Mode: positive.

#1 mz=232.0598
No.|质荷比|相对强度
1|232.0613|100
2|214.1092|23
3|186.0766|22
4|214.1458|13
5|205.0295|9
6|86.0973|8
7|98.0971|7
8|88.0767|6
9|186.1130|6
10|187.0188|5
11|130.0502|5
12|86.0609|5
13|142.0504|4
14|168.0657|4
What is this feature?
By mass alone: 130.0502 C5H8NO3+, 88.0767 C4H10NO+, 86.0609 C4H8NO+. RT = 4.4 min

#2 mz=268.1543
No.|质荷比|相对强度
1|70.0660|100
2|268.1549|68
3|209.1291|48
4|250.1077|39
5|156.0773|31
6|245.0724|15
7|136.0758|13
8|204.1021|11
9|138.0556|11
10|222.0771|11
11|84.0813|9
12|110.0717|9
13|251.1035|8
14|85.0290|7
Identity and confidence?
By mass alone: 138.0556 C7H8NO2+, 84.0813 C5H10N+, 70.0660 C4H8N+. Often a marker: 70.0660 (proline immonium); isomers are possible. RT = 4.4 min

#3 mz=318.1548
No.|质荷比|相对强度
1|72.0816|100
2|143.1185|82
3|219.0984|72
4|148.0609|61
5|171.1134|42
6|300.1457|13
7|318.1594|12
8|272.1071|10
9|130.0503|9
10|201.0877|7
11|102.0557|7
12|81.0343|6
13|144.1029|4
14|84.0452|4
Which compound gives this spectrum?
Precursor loses H2O to 300.1457. By mass alone: 171.1134 C8H15N2O2+, 143.1185 C7H15N2O+, 72.0816 C4H10N+. RT = 4.4 min

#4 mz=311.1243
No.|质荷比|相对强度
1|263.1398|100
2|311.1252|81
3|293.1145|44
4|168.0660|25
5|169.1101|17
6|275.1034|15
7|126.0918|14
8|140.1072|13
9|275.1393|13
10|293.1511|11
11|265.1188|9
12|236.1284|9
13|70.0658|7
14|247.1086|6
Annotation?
Precursor loses H2O to 293.1145, 2 H2O to 275.1034. Best ion formula, uncertain: C14H19N2O6+. This ion alone may not settle the call. (p = 0.85). RT = 4.4 min

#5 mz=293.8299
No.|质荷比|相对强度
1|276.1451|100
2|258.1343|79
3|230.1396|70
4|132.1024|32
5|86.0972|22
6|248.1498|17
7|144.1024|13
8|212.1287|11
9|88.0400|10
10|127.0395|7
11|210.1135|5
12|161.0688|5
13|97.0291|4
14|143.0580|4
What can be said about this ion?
By mass alone: 88.0400 C3H6NO2+, 86.0972 C5H12N+. Often a marker: 86.0972 (leucine or isoleucine immonium); isomers are possible. RT = 4.4 min

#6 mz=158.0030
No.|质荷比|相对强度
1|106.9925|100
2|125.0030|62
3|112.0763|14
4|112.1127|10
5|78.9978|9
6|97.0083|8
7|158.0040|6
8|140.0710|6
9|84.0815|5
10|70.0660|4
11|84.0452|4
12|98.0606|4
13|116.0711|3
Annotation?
Unknown. RT = 4.4 min

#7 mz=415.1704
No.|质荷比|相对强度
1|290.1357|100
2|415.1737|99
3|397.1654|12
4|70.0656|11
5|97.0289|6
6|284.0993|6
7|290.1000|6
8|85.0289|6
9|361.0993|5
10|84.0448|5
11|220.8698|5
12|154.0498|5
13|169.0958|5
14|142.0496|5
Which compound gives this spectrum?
By mass alone: 97.0289 C5H5O2+, 85.0289 C4H5O2+, 70.0656 C4H8N+. RT = 4.4 min

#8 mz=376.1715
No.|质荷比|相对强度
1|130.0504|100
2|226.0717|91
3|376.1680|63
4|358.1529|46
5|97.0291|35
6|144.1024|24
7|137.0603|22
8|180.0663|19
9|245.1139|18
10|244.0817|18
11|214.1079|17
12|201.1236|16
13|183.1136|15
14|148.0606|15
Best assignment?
By mass alone: 144.1024 C7H14NO2+, 130.0504 C5H8NO3+, 97.0291 C5H5O2+. RT = 4.4 min

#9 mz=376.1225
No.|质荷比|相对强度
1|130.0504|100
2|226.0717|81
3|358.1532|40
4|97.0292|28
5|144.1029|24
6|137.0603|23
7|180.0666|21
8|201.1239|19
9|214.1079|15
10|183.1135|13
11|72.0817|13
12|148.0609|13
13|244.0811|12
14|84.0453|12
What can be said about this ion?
Precursor loses C5H8O4 to 244.0811. By mass alone: 144.1029 C7H14NO2+, 130.0504 C5H8NO3+, 97.0292 C5H5O2+. RT = 4.4 min

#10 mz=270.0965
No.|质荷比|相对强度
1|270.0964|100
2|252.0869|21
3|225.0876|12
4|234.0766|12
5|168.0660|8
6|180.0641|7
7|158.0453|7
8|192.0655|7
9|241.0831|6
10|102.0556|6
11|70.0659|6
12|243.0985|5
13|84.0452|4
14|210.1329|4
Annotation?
Precursor loses H2O to 252.0869, 2 H2O to 234.0766. By mass alone: 102.0556 C4H8NO2+, 84.0452 C4H6NO+, 70.0659 C4H8N+. Often a marker: 84.0452 (glutamate or glutamine fragment), 70.0659 (proline immonium); isomers are possible. RT = 4.4 min

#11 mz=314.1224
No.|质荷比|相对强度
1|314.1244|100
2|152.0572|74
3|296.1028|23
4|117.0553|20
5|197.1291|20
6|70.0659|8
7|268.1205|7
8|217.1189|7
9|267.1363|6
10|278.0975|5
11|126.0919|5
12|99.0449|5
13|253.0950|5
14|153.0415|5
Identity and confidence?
Best ion formula, uncertain: C14H20NO7+. This ion alone may not settle the call. RT = 4.4 min

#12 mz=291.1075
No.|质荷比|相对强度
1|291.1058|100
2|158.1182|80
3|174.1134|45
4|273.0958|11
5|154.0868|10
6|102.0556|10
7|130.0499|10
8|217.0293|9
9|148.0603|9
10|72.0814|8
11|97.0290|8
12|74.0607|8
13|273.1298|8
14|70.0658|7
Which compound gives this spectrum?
By mass alone: 154.0868 C8H12NO2+, 130.0499 C5H8NO3+, 102.0556 C4H8NO2+. RT = 4.4 min

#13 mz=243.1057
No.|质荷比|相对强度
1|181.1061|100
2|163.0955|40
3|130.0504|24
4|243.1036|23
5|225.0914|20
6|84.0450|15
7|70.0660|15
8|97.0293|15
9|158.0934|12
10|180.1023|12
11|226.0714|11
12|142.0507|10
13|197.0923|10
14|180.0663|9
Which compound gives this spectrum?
Best ion formula, uncertain: C11H16NO5+. The selected precursor is its M+1 isotope peak. RT = 4.4 min

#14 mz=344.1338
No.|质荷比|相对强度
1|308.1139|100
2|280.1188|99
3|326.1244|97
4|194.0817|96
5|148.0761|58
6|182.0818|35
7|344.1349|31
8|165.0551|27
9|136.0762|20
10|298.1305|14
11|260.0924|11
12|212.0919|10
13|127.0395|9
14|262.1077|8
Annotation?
Precursor loses H2O to 326.1244, 2 H2O to 308.1139, CH2O2 + H2O to 280.1188, C6H10O5 to 182.0818. Fragment formulas: 326.1244 C15H20NO7+, 308.1139 C15H18NO6+, 280.1188 C14H18NO5+. Likely N-Fructosyl tyrosine, O=C(O)C(Cc1ccc(O)cc1)NCC1(O)OC(CO)C(O)C1O or a close isomer (C15H21NO8, [M+H]+). (p = 0.86). RT = 4.4 min.
Possible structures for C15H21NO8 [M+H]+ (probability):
  26% N-Fructosyl tyrosine, O=C(O)C(Cc1ccc(O)cc1)NCC1(O)OC(CO)C(O)C1O
  15% N-(1-deoxy-fructopyranos-1-yl)-tyrosine betaine, O=C(O)C(Cc1ccc(O)cc1)NCC1(O)OCC(O)C(O)C1O
  3% O=C(O)C(Cc1ccc(O)cc1)NCC(=O)C(O)C(O)C(O)CO
  56% none of these

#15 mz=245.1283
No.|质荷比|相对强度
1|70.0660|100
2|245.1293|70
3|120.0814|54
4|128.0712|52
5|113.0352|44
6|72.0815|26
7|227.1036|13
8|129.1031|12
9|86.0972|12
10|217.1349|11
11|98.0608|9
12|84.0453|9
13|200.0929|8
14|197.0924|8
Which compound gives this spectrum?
Precursor loses CO to 217.1349. Likely cyclo(L-Phe-D-Pro), O=C1NC(Cc2ccccc2)C(=O)N2CCCC12 or a close isomer (C14H16N2O2, [M+H]+). (p = 0.80). RT = 4.4 min.
Possible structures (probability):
  80% cyclo(L-Phe-D-Pro), O=C1NC(Cc2ccccc2)C(=O)N2CCCC12 as [M+H]+
  4% Prolylyphenylalanine, O=C(O)C(Cc1ccccc1)NC(=O)C1CCCN1 as [M+H-H2O]+
  4% O=C1NC(=O)C(Cc2ccccc2)N2CCCC12 as [M+H]+
  3% O=C1NC(=O)N2CCCC2C1Cc1ccccc1 as [M+H]+
  9% none of these

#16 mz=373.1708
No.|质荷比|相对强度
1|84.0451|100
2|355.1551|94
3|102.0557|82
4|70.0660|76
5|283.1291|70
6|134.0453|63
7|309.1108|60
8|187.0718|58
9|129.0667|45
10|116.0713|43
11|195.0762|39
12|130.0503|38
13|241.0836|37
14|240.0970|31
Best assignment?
By mass alone: 102.0557 C4H8NO2+, 84.0451 C4H6NO+, 70.0660 C4H8N+. Often a marker: 84.0451 (glutamate or glutamine fragment), 70.0660 (proline immonium); isomers are possible. RT = 4.4 min

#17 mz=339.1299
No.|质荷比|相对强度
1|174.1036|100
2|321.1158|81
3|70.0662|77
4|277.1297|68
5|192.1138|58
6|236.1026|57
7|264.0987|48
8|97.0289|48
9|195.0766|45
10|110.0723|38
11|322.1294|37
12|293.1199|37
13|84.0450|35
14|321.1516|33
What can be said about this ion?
Precursor loses C2H5NO2 to 264.0987. By mass alone: 174.1036 C10H12N3+, 97.0289 C5H5O2+, 84.0450 C4H6NO+. Often a marker: 84.0450 (glutamate or glutamine fragment); isomers are possible. RT = 4.4 min

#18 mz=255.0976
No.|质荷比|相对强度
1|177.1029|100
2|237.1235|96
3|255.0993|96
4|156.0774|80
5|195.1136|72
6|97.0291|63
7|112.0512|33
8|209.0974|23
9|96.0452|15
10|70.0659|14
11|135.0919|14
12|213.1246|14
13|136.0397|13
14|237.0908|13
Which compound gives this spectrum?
Fragments: 177.1029 C10H13N2O+, 97.0291 C5H5O2+. Best ion formula, uncertain: C11H15N2O5+. (p = 0.72). RT = 4.4 min

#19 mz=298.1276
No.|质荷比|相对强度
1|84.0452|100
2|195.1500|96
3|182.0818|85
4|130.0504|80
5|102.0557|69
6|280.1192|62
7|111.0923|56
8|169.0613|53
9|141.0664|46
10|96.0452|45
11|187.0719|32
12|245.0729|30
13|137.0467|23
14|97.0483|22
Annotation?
Precursor loses H2O to 280.1192. By mass alone: 130.0504 C5H8NO3+, 102.0557 C4H8NO2+, 84.0452 C4H6NO+. Often a marker: 84.0452 (glutamate or glutamine fragment); isomers are possible. RT = 4.4 min

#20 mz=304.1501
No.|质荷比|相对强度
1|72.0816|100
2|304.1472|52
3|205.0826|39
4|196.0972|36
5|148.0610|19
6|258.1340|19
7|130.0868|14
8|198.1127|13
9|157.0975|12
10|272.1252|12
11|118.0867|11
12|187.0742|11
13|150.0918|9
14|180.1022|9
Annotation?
Precursor loses CH4O to 272.1252. By mass alone: 130.0868 C6H12NO2+, 118.0867 C5H12NO2+, 72.0816 C4H10N+. RT = 4.4 min

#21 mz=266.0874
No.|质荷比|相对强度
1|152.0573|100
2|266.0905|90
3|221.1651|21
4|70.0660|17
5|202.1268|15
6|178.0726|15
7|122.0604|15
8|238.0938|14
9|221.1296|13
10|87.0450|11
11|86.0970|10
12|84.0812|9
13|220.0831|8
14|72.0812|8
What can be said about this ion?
Precursor loses CO to 238.0938. Tentative formulas, best first: C10H20NO3S2+ 0.64. Top candidate: [M+H]+ of C10H19NO3S2. If C10H20NO3S2+: fragments: 202.1268 C10H20NOS+, 178.0726 C7H16NS2+, 152.0573 C5H14NS2+, 70.0660 C4H8N+. RT = 4.4 min

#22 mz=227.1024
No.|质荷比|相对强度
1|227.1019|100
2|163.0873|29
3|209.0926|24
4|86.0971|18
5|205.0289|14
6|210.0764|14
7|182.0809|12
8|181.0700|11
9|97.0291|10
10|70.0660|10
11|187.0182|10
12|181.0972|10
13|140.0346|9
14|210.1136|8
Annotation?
Precursor loses NH3 to 210.0764, H2O to 209.0926, CH3NO to 182.0809, CH2O2 + H2O to 163.0873. Tentative formulas, best first: C10H15N2O4+ 0.94. Top candidate: [M+H]+ of C10H14N2O4. If C10H15N2O4+: main product ions: 210.0764 C10H12NO4+, 209.0926 C10H13N2O3+, 163.0873 C9H11N2O+, 97.0291 C5H5O2+, 86.0971 C5H12N+, 70.0660 C4H8N+. RT = 4.4 min

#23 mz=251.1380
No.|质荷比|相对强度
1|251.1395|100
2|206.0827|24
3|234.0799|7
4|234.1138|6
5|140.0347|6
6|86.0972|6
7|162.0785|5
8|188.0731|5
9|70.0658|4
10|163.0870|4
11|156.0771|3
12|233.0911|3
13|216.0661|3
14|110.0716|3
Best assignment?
Best ion formula, uncertain: C13H19N2O3+. (p = 0.75). RT = 4.4 min

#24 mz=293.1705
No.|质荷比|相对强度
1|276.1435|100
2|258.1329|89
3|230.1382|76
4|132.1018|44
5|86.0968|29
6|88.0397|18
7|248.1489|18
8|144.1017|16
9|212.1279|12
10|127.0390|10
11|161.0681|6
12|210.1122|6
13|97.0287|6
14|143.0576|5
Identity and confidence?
By mass alone: 88.0397 C3H6NO2+, 86.0968 C5H12N+. Often a marker: 86.0968 (leucine or isoleucine immonium); isomers are possible. RT = 4.4 min

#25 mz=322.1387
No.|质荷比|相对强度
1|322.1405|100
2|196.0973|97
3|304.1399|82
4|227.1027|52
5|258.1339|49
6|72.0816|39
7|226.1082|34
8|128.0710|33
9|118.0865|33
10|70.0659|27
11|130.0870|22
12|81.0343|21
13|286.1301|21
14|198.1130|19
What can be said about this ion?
By mass alone: 128.0710 C6H10NO2+, 118.0865 C5H12NO2+, 72.0816 C4H10N+. RT = 4.4 min

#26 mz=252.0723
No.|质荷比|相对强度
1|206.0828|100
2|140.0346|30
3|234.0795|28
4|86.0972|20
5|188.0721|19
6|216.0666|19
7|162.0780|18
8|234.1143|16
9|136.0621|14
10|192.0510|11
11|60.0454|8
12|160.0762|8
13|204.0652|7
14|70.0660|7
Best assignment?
Precursor loses C2H4O2 to 192.0510. By mass alone: 162.0780 C7H8N5+, 136.0621 C5H6N5+. RT = 4.4 min

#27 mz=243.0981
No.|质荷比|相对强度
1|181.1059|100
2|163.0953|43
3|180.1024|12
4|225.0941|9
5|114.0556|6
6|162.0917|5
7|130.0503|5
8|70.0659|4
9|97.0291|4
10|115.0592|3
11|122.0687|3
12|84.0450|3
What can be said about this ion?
By mass alone: 130.0503 C5H8NO3+, 114.0556 C5H8NO2+. RT = 4.4 min

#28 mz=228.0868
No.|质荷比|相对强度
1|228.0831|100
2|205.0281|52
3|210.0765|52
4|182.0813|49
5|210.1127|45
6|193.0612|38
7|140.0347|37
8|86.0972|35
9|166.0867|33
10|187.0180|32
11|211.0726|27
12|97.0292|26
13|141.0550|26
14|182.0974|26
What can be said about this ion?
Precursor loses H2O to 210.0765, CH2O2 to 182.0813. By mass alone: 140.0347 C6H6NO3+, 97.0292 C5H5O2+, 86.0972 C5H12N+. Often a marker: 86.0972 (leucine or isoleucine immonium); isomers are possible. RT = 4.4 min

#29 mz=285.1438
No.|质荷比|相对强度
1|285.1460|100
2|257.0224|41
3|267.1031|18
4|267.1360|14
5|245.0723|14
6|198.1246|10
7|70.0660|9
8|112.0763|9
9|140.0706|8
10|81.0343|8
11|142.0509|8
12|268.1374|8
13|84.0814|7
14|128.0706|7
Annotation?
By mass alone: 112.0763 C6H10NO+, 81.0343 C5H5O+, 70.0660 C4H8N+. Often a marker: 70.0660 (proline immonium); isomers are possible. RT = 4.4 min

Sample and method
Source given for the study: cereal vinegar sediment (food)
Acquired on: Q Exactive HF-X
Preparation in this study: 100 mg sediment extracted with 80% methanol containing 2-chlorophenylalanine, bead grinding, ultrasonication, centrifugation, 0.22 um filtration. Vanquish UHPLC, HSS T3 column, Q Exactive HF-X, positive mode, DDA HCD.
Extract: 80% methanol
Material: cereal vinegar sediment
Method: positive mode, HSS T3, Q Exactive HF-X
Dataset: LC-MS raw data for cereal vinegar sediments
